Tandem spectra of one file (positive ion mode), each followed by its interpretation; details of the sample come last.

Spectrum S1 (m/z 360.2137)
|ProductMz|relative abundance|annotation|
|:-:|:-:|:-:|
|69.0702|4|C5H9+|
|70.0655|5|C4H8N+|
|86.0966|100|C5H12N+|
|132.1021|9|C6H14NO2+|
|183.1131|9|C9H15N2O2+|
|201.1236|35|C9H17N2O3+|
|229.1187|20|C10H17N2O4+|
|247.1290|13|C10H19N2O5+|
ID: Tentatively Leu-Asp-Ile, CCC(C)C(NC(=O)C(CC(=O)O)NC(=O)C(N)CC(C)C)C(=O)O or a related isomer (C16H29N3O6, [M+H]+). Eluted at 2.0 min.
Candidates for C16H29N3O6 [M+H]+, with the chance of each: Ile-Asp-Ile, CCC(C)C(N)C(=O)NC(CC(=O)O)C(=O)NC(C(=O)O)C(C)CC 13% | Leu-Asp-Ile, CCC(C)C(NC(=O)C(CC(=O)O)NC(=O)C(N)CC(C)C)C(=O)O 8% | Ile-Asp-Leu, CCC(C)C(N)C(=O)NC(CC(=O)O)C(=O)NC(CC(C)C)C(=O)O 6% | Leu-Asp-Leu, CC(C)CC(N)C(=O)NC(CC(=O)O)C(=O)NC(CC(C)C)C(=O)O 6% | none of these 67%

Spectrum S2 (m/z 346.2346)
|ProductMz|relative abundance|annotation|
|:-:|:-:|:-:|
|74.0603|21|C3H8NO+|
|86.0966|100|C5H12N+|
|87.0999|10||
|132.1020|10|C6H14NO2+|
|142.1229|16|C8H16NO+|
|187.1443|52|C9H19N2O2+|
|199.1806|4|C11H23N2O+|
|200.1843|6||
|215.1394|37|C10H19N2O3+|
|233.1498|29|C10H21N2O4+|
ID: Tentatively Thr-Leu-Ile, CCC(C)C(NC(=O)C(CC(C)C)NC(=O)C(N)C(C)O)C(=O)O or a related isomer (C16H31N3O5, [M+H]+). Class: Polypeptides. Eluted at 2.0 min.
Candidates for C16H31N3O5 [M+H]+, with the chance of each: Thr-Ile-Ile, CCC(C)C(NC(=O)C(NC(=O)C(N)C(C)O)C(C)CC)C(=O)O 13% | Thr-Ile-Leu, CCC(C)C(NC(=O)C(N)C(C)O)C(=O)NC(CC(C)C)C(=O)O 7% | Thr-Leu-Ile, CCC(C)C(NC(=O)C(CC(C)C)NC(=O)C(N)C(C)O)C(=O)O 5% | none of these 75%

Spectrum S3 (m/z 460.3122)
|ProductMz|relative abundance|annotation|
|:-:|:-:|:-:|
|70.0655|28||
|72.0811|33||
|86.0966|100||
|89.0598|91|C4H9O2+|
|103.0390|20|C4H7O3+|
|133.0861|77|C6H13O3+|
|177.1121|24|C8H17O4+|
|185.1648|18||
|201.1240|13||
|415.2550|25|C18H39O10+ (loss of C2H7N)|
ID: Best ion formula, uncertain: C20H46NO10+. Class: Organooxygen compounds. A better scan would help confirm this. Eluted at 1.9 min.

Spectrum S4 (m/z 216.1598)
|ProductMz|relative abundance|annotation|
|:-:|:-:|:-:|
|62.0605|100|C2H8NO+|
|70.0656|36|C4H8N+|
|93.0699|42|C7H9+|
|95.0855|56|C7H11+|
|97.0649|42|C6H9O+|
|109.1013|50|C8H13+|
|121.0650|46|C8H9O+ (loss of C3H13NO2)|
|141.0548|76||
|149.0598|45||
|198.1491|59|C11H20NO2+ (loss of H2O)|
ID: Composition C11H22NO3+; not identified further. A better scan would help confirm this. Eluted at 1.9 min.

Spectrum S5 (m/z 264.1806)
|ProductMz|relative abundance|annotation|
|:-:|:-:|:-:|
|70.0655|22|C4H8N+|
|72.0811|16|C4H10N+|
|86.0965|21|C5H12N+|
|91.0542|15|C7H7+|
|95.0496|12|C6H7O+|
|109.0648|20|C7H9O+|
|120.0811|17|C8H10N+|
|137.0599|100|C8H9O2+|
|169.0863|36|C9H13O3+ (loss of C3H13NO2)|
|214.1439|21|C11H20NO3+ (loss of CH6O2)|
ID: Ion C12H26NO5+, likely [M+H]+ of C12H25NO5; structure open. Class: Carboxylic acids and derivatives. A better scan would help confirm this. Eluted at 1.9 min.
Candidates for C12H25NO5 [M+H]+, with the chance of each: CCCCCC(NCC(O)C(O)CO)C(=O)OC (in silico) 13% | none of these 87%

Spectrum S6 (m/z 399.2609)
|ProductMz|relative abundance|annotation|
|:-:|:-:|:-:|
|70.0655|100|C4H8N+|
|72.0811|32|C4H10N+|
|86.0966|40|C5H12N+|
|141.1024|20|C7H13N2O+|
|169.0974|27|C8H13N2O2+|
|169.1338|13|C9H17N2O+|
|183.1496|26|C10H19N2O+|
|211.1445|18|C11H19N2O2+|
|229.1550|62|C11H21N2O3+|
|286.1763|18|C13H24N3O4+|
ID: Tentatively CCC(C)C(NC(=O)C1CCCN1C(=O)C(NC(=O)C(C)N)C(C)C)C(=O)O or a related isomer (C19H34N4O5, [M+H]+). Class: Polypeptides. Eluted at 1.9 min.
Candidates for C19H34N4O5 [M+H]+, with the chance of each: CCC(C)C(NC(=O)C1CCCN1C(=O)C(NC(=O)C(C)N)C(C)C)C(=O)O 13% | CC(C)CC(NC(=O)C(C)NC(=O)C(N)C(C)C)C(=O)N1CCCC1C(=O)O (in silico) 3% | none of these 84%

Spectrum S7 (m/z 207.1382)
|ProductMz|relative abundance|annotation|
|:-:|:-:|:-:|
|85.0286|100|C4H5O2+|
|109.1013|18|C8H13+ (loss of C5H6O2)|
|119.0857|15|C9H11+ (loss of C4H8O2)|
|121.1013|15||
|123.1169|85|C9H15+ (loss of C4H4O2)|
|125.0598|12|C7H9O2+ (loss of C6H10)|
|147.1170|22|C11H15+ (loss of C2H4O2)|
|149.0963|20|C10H13O+ (loss of C3H6O)|
|189.1275|15|C13H17O+ (loss of H2O)|
|207.1382|59|C13H19O2+ (precursor)|
ID: Ion C13H19O2+, likely [M+H]+ of C13H18O2; structure open. Eluted at 2.0 min.

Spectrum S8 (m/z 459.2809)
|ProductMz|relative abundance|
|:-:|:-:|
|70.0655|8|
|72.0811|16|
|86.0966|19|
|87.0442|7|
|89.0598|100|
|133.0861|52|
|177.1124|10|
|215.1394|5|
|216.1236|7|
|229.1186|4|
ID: Small ions: 89.0598 C4H9O2+, 87.0442 C4H7O2+, 86.0966 C5H12N+, 72.0811 C4H10N+, 70.0655 C4H8N+. Commonly read as 89.0598 (polyethylene glycol unit), 86.0966 (leucine or isoleucine immonium), though other structures fit. Eluted at 2.0 min.

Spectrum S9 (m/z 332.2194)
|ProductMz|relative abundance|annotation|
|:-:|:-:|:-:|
|60.0449|10|C2H6NO+|
|86.0966|83|C5H12N+|
|87.0555|7|C3H7N2O+|
|127.0753|6|C7H11O2+|
|128.1069|5|C7H14NO+|
|132.1020|15|C6H14NO2+|
|173.1287|100|C8H17N2O2+|
|174.1322|4||
|201.1236|33|C9H17N2O3+|
|219.1343|21|C9H19N2O4+|
ID: Tentatively Leu-Ser-Ile, CCC(C)C(NC(=O)C(CO)NC(=O)C(N)CC(C)C)C(=O)O or a related isomer (C15H29N3O5, [M+H]+). Eluted at 2.0 min.
Candidates for C15H29N3O5 [M+H]+, with the chance of each: Ile-Ser-Ile, CCC(C)C(N)C(=O)NC(CO)C(=O)NC(C(=O)O)C(C)CC 11% | Leu-Ser-Leu, CC(C)CC(N)C(=O)NC(CO)C(=O)NC(CC(C)C)C(=O)O 6% | Ile-Ser-Leu, CCC(C)C(N)C(=O)NC(CO)C(=O)NC(CC(C)C)C(=O)O 4% | Leu-Ser-Ile, CCC(C)C(NC(=O)C(CO)NC(=O)C(N)CC(C)C)C(=O)O 4% | none of these 75%

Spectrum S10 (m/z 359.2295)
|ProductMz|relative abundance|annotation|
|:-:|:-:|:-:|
|70.0655|12|C4H8N+|
|86.0966|100|C5H12N+|
|141.1024|10|C7H13N2O+|
|155.1180|11|C8H15N2O+|
|183.1130|14|C9H15N2O2+|
|200.1396|51|C9H18N3O2+|
|201.1238|21|C9H17N2O3+|
|228.1346|20|C10H18N3O3+|
|229.1188|11|C10H17N2O4+|
|246.1451|7|C10H20N3O4+|
ID: Tentatively Asn-Leu-Ile, CCC(C)C(NC(=O)C(CC(C)C)NC(=O)C(N)CC(N)=O)C(=O)O or a related isomer (C16H30N4O5, [M+H]+). Eluted at 1.9 min.

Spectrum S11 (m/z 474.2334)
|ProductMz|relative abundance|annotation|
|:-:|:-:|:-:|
|81.0701|14|C6H9+|
|84.0809|11|C5H10N+|
|99.0441|9|C5H7O2+|
|102.0915|12|C5H12NO+|
|123.1169|41|C9H15+|
|159.0654|26|C7H11O4+|
|203.0551|11|C8H11O6+|
|216.1235|100|C10H18NO4+|
|260.1129|47|C11H18NO6+|
|474.2339|33|C22H36NO10+ (precursor)|
ID: Best ion formula, uncertain: C22H36NO10+. Eluted at 2.0 min.

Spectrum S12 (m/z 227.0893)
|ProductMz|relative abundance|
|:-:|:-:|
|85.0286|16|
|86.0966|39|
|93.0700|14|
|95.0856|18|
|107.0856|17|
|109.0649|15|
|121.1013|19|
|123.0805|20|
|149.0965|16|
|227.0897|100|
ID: Small ions: 95.0856 C7H11+, 85.0286 C4H5O2+. Eluted at 2.0 min.

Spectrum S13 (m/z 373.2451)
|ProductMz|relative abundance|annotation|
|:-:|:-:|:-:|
|84.0446|6|C4H6NO+|
|86.0966|100|C5H12N+|
|102.0551|6|C4H8NO2+|
|131.1180|6|C6H15N2O+|
|132.1021|25|C6H14NO2+|
|197.1287|21|C10H17N2O2+|
|215.1394|29|C10H19N2O3+|
|225.1240|7|C11H17N2O3+|
|242.1503|11|C11H20N3O3+|
|243.1334|22|C11H19N2O4+|
ID: Ion C17H33N4O5+, likely [M+H]+ of C17H32N4O5; structure open. A better scan would help confirm this. Eluted at 2.0 min.

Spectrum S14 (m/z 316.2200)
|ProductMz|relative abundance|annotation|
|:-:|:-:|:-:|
|86.0966|100|C5H12N+|
|102.0915|5|C5H12NO+|
|132.1021|8|C6H14NO2+|
|157.1338|92|C8H17N2O+|
|158.1377|4||
|164.1437|38|C11H18N+|
|185.1287|28|C9H17N2O2+|
|203.1395|5|C9H19N2O3+|
ID: Ion C15H30N3O4+, likely [M+H]+ of C15H29N3O4; structure open. Eluted at 2.0 min.

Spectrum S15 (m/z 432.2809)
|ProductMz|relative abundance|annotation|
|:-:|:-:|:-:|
|86.0966|8||
|87.0442|5|C4H7O2+|
|89.0598|100|C4H9O2+ (*CCOCCO)|
|133.0860|65|C6H13O3+ (*CCOCCOCCO)|
|177.1123|18|C8H17O4+ (*CCOCCOCCOCCO)|
|221.1385|3||
|415.2542|14|C18H39O10+ (loss of NH3)|
ID: [M+NH4]+ of C18H38O10, probably Nonaethylene glycol, OCCOCCOCCOCCOCCOCCOCCOCCOCCO. Class: Organooxygen compounds. Eluted at 1.9 min.
Candidates for C18H38O10 [M+NH4]+, with the chance of each: Nonaethylene glycol, OCCOCCOCCOCCOCCOCCOCCOCCOCCO 88% | none of these 12%

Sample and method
Source given for the study: environmental samples
Acquired on: Q Exactive
Study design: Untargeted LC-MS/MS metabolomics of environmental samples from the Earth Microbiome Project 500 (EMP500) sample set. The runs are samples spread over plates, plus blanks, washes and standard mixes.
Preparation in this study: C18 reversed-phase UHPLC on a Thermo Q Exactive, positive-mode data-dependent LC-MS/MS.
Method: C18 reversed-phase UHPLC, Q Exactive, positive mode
Dataset: EMP 500 Metabolomics
MassIVE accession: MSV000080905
